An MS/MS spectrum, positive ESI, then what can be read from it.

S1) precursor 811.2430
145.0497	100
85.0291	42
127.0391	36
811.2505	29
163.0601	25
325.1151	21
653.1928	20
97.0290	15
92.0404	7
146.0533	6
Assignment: Small ions: 127.0391 C6H7O3+, 97.0290 C5H5O2+, 85.0291 C4H5O2+. Elutes at 305 s.

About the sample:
Organism or sample type: Nostoc punctiforme
Acquired on: Q Exactive
Preparation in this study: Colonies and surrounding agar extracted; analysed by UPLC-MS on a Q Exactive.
Strain: ATCC 29133 (PCC 73102)
Genotype: pks2 knockout
Dataset: Nostoc punctiforme ATCC 29133
